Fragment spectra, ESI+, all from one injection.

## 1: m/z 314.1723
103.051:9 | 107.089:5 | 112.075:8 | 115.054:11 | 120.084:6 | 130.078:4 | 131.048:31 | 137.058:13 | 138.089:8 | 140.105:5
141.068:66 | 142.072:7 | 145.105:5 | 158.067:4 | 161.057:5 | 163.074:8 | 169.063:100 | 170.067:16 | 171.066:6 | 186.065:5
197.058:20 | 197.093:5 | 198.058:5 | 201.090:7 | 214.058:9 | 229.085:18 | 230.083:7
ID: Ion formula probably C19H24NO3+. This scan alone may not settle the call. Observed at 7.2 min.
Peaks: 112.075 C6H10NO+; 115.054 C9H7+; 131.048 C9H7O+; 137.058 C8H9O2+; 140.105 C8H14NO+; 141.068 C11H9+; 161.057 C10H9O2+; 163.074 C10H11O2+; 169.063 C12H9O+; 197.058 C13H9O2+; 201.090 C13H13O2+; 229.085 C14H13O3+ (C5H11N lost)

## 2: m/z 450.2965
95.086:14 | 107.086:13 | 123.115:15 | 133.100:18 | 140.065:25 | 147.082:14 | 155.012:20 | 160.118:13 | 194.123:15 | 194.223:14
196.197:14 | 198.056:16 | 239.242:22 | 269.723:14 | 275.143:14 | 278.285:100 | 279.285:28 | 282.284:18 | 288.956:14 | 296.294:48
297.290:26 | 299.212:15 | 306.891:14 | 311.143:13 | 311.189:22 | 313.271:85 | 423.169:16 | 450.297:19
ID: Low-mass fragments fit 107.086 C8H11+, 95.086 C7H11+. Formula: undetermined. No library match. Observed at 9.1 min.

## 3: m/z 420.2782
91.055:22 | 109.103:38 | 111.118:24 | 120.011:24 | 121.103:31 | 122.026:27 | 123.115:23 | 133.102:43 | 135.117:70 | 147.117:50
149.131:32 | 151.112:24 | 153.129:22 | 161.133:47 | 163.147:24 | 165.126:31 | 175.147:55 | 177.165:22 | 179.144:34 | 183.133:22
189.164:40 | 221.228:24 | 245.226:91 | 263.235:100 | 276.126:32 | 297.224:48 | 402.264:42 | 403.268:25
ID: Precursor loses H2O to 402.264. Low-mass fragments fit 135.117 C10H15+. Formula: undetermined. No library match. Observed at 7.2 min.

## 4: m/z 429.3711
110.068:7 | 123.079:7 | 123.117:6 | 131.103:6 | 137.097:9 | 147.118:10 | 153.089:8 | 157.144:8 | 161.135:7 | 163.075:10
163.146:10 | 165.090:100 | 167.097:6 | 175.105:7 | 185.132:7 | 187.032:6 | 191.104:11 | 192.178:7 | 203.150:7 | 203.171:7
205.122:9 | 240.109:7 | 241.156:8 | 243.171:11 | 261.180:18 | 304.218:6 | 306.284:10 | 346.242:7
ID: Ion formula probably C29H49O2+. Observed at 8.5 min.
Peaks: 123.079 C8H11O+; 123.117 C9H15+; 137.097 C9H13O+; 153.089 C9H13O2+; 163.075 C10H11O2+; 163.146 C12H19+; 165.090 C10H13O2+; 185.132 C14H17+; 205.122 C13H17O2+; 243.171 C17H23O+

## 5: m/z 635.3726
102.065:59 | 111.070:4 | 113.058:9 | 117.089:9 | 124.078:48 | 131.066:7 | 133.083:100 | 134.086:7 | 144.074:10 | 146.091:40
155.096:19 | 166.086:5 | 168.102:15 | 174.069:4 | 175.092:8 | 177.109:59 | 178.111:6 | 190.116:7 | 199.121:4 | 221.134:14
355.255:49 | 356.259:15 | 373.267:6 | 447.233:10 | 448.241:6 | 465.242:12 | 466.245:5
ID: Ion formula probably C33H56NaO10+. This ion alone may not settle the call. Much of the strong signal is not assigned to this ion. Observed at 7.1 min.

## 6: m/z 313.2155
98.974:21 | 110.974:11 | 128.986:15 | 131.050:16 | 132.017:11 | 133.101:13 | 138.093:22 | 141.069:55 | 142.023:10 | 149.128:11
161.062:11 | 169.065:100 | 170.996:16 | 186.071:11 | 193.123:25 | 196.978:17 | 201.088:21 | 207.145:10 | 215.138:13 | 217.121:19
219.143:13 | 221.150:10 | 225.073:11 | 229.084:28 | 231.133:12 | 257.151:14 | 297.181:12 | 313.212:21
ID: Ion formula probably C21H29O2+. Much of the strong signal is not assigned to this ion. Observed at 7.5 min.

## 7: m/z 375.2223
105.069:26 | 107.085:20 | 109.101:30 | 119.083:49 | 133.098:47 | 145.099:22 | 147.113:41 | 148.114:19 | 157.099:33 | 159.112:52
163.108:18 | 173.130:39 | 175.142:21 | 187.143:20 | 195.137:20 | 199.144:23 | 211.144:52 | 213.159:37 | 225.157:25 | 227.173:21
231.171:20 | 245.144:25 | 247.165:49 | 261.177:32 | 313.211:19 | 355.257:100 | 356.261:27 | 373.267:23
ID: Ion formula probably C16H31N4O6+. This spectrum alone may not be enough to confirm it. Observed at 7.0 min.
Peaks: 105.069 C8H9+; 107.085 C8H11+; 109.101 C8H13+; 119.083 C4H11N2O2+; 133.098 C5H13N2O2+; 145.099 C11H13+; 147.113 C6H15N2O2+; 157.099 C12H13+; 159.112 C7H15N2O2+; 163.108 C6H15N2O3+; 173.130 C8H17N2O2+; 175.142 C8H19N2O2+; 187.143 C9H19N2O2+; 195.137 C12H19O2+; 199.144 C10H19N2O2+; 211.144 C11H19N2O2+; 213.159 C11H21N2O2+; 227.173 C12H23N2O2+; 231.171 C11H23N2O3+; 247.165 C11H23N2O4+; 261.177 C12H25N2O4+

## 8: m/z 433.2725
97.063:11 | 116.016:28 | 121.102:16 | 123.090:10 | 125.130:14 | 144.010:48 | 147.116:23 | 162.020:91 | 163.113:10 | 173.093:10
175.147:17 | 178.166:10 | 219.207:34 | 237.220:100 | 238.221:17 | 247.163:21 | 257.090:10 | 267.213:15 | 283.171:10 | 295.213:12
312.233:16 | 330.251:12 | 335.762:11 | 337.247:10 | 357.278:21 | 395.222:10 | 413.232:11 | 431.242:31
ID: Low-mass fragments fit 121.102 C9H13+. Formula: undetermined. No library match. Observed at 8.3 min.

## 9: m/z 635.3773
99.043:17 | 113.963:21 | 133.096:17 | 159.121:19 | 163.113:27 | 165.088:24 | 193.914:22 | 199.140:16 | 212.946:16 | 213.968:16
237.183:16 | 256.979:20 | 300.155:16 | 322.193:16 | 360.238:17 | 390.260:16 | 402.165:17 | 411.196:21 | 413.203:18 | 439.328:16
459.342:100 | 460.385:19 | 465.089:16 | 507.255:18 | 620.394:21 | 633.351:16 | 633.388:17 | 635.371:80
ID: Ion formula probably C33H56NaO10+. This scan alone may not settle the call. Observed at 7.6 min.
Peaks: 99.043 C5H7O2+; 163.113 C11H15O+; 165.088 C8H14NaO2+; 459.342 C27H48NaO4+; 507.255 C25H40NaO9+; 635.371 C33H56NaO10+ (precursor)

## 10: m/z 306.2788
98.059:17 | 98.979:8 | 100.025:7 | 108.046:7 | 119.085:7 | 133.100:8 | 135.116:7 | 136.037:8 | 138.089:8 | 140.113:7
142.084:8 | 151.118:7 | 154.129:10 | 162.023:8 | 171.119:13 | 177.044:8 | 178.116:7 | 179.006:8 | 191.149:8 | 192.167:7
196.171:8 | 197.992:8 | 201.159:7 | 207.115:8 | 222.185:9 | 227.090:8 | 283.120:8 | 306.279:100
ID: Ion formula probably C20H36NO+. Observed at 8.4 min.

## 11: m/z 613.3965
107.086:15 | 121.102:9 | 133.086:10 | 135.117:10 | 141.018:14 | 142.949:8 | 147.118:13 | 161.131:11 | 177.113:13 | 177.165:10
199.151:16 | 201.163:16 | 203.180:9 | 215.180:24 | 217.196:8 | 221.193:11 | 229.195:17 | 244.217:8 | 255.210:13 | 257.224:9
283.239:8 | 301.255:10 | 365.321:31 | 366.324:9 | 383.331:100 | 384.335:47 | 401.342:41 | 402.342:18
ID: Ion C33H57O10+, likely [M+H]+ of C33H56O10; structure open. Observed at 7.3 min.
Peaks: 107.086 C8H11+; 121.102 C9H13+; 133.086 C6H13O3+; 135.117 C10H15+; 141.018 C6H5O4+; 147.118 C11H15+; 161.131 C12H17+; 177.113 C8H17O4+; 177.165 C13H21+; 201.163 C15H21+; 203.180 C15H23+; 215.180 C16H23+; 217.196 C16H25+; 229.195 C17H25+; 255.210 C19H27+; 257.224 C19H29+; 283.239 C21H31+; 301.255 C21H33O+; 383.331 C27H43O+; 401.342 C27H45O2+
Chance of each structure for C33H56O10 [M+H]+: cholestane-3,7,12,25-tetrol-3-glucuronide, CC(CCCC(C)(C)O)C1CCC2C3C(O)CC4CC(OC5OC(C(=O)O)C(O)C(O)C5O)CCC4(C)C3CC(O)C12C, p=0.24; something else, p=0.76

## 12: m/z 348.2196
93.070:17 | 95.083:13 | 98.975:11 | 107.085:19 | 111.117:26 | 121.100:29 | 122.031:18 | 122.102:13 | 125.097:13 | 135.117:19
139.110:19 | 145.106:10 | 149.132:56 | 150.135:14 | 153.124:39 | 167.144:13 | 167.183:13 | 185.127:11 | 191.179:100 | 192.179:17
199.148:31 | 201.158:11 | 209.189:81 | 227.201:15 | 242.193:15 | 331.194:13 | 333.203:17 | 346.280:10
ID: Ion C17H34NO4S+, likely [M+H]+ of C17H33NO4S; structure open. This scan alone may not settle the call. Observed at 7.5 min.
Peaks: 93.070 C7H9+; 98.975 H3O4S+; 107.085 C8H11+; 111.117 C8H15+; 121.100 C9H13+; 125.097 C8H13O+; 135.117 C10H15+; 139.110 C9H15O+; 149.132 C11H17+; 191.179 C14H23+; 199.148 C15H19+; 209.189 C14H25O+; 227.201 C14H27O2+; 242.193 C14H28NS+; 331.194 C17H31O4S+ (NH3 lost)
Chance of each structure for C17H33NO4S [M+H]+: CCCCCCCCCCCC(CC(=O)O)SCC(N)C(=O)O (in silico), p=0.17; something else, p=0.83

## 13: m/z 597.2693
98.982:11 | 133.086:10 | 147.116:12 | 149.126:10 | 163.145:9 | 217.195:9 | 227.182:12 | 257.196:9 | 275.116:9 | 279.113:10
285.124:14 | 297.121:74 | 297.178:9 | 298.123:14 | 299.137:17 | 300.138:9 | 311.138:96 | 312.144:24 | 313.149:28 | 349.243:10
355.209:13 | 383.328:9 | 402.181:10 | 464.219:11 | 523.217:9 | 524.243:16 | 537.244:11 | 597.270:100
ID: Ion C34H37N4O6+, likely [M+H]+ of C34H36N4O6; structure open. This scan alone may not settle the call. Observed at 7.9 min.
Peaks: 147.116 C11H15+; 163.145 C7H19N2O2+; 217.195 C16H25+; 257.196 C12H25N4O2+; 275.116 C18H15N2O+; 300.138 C21H18NO+; 311.138 C18H19N2O3+; 313.149 C13H21N4O5+; 523.217 C32H31N2O5+ (C2H6N2O lost); 524.243 C33H34NO5+ (CH3N3O lost); 537.244 C32H33N4O4+ (C2H4O2 lost); 597.270 C34H37N4O6+ (precursor)

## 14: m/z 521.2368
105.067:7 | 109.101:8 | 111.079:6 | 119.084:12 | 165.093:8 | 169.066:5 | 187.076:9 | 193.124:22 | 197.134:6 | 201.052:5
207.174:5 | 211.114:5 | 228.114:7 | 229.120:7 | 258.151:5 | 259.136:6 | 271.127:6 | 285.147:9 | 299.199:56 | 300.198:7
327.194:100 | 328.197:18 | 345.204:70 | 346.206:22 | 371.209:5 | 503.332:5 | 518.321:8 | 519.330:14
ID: Ion C27H37O10+, likely [M+H]+ of C27H36O10; structure open. Observed at 8.1 min.
Peaks: 109.101 C8H13+; 111.079 C7H11O+; 119.084 C9H11+; 169.066 C12H9O+; 187.076 C12H11O2+; 193.124 C12H17O2+; 197.134 C15H17+; 201.052 C12H9O3+; 207.174 C14H23O+; 229.120 C15H17O2+; 285.147 C18H21O3+; 299.199 C20H27O2+; 327.194 C21H27O3+; 345.204 C21H29O4+; 371.209 C19H31O7+
Chance of each structure for C27H36O10 [M+H]+: CCCCCc1cc(O)c2c(c1)OC(C)(C)C1CCC(C(=O)OC3OC(C(=O)O)C(O)C(O)C3O)=CC21, p=0.36; CCCCCc1cc(OC2OC(C(=O)O)C(O)C(O)C2O)c2c(c1)OC(C)(C)C1CCC(C(=O)O)=CC21, p=0.05; something else, p=0.59

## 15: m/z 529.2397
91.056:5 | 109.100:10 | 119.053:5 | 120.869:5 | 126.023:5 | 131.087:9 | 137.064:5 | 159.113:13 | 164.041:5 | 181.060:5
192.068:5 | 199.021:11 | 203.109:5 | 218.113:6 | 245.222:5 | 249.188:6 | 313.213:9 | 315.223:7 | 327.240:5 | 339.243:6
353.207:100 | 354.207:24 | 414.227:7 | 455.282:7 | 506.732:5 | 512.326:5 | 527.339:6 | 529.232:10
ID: Ion C27H38NaO9+, likely [M+Na]+ of C27H38O9; structure open. This scan alone may not settle the call. Observed at 7.5 min.
Peaks: 181.060 C11H10NaO+; 199.021 C6H8NaO6+; 353.207 C21H30NaO3+
Chance of each structure for C27H38O9 [M+Na]+: 11-Hydroxyprogesterone 11-glucuronide, CC(=O)C1CCC2C3CCC4=CC(=O)CCC4(C)C3C(OC3OC(C(=O)O)C(O)C(O)C3O)CC12C, p=0.15; something else, p=0.85

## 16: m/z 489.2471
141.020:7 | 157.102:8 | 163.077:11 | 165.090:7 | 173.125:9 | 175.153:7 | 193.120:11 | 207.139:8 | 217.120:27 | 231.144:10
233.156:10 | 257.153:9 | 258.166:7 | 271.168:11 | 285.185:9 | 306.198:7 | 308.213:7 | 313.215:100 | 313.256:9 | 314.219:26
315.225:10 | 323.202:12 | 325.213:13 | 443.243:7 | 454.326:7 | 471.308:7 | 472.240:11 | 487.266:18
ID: Ion formula probably C27H37O8+. Observed at 7.7 min.
Peaks: 157.102 C12H13+; 165.090 C10H13O2+; 193.120 C12H17O2+; 207.139 C13H19O2+; 217.120 C14H17O2+; 257.153 C17H21O2+; 271.168 C18H23O2+; 285.185 C19H25O2+; 313.215 C21H29O2+; 325.213 C22H29O2+; 443.243 C26H35O6+ (CH2O2 lost)

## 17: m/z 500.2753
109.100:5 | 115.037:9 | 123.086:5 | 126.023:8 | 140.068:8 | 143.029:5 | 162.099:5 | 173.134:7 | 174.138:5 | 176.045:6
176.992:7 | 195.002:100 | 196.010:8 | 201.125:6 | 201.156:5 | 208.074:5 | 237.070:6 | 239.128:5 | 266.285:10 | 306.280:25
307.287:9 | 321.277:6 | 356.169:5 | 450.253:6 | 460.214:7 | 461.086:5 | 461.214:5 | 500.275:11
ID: Tentatively the lipid LPE 18:2 (C23H44NO7P, [M+Na]+). This spectrum alone may not be enough to confirm it. Observed at 8.4 min.
Peaks: 140.068 C5H11NNaO2+; 173.134 C13H17+; 176.992 C3H7NaO5P+; 195.002 C3H9NaO6P+; 239.128 C13H19O4+; 266.285 C18H36N+; 306.280 C20H36NO+; 450.253 C19H42NNaO7P+ (C4H2 lost); 500.275 C23H44NNaO7P+ (precursor)

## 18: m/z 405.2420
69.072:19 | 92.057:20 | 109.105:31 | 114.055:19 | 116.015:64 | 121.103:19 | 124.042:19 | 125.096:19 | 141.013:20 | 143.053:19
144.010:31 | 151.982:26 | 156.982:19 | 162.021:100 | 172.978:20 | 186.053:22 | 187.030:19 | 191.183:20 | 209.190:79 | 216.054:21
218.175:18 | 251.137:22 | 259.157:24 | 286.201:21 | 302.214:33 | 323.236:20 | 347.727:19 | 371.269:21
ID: Low-mass fragments fit 114.055 C5H8NO2+. Formula: undetermined. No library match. Observed at 7.4 min.

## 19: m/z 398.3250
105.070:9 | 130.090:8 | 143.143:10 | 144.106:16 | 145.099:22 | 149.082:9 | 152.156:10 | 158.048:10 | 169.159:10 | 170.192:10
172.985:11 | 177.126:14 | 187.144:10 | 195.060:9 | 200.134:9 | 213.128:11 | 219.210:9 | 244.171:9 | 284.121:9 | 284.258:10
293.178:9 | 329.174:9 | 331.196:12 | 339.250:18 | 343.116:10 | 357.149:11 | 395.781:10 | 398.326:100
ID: Ion formula probably C23H44NO4+. This scan alone may not settle the call. Observed at 9.0 min.

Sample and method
The study covers: Homo sapiens, Rattus norvegicus
Mass spectrometer: maXis
Preparation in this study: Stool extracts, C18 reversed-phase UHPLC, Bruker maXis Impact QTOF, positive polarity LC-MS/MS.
Material: stool
Method: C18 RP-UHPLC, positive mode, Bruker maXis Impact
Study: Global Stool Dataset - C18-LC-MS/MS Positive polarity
Keywords: Stool
MassIVE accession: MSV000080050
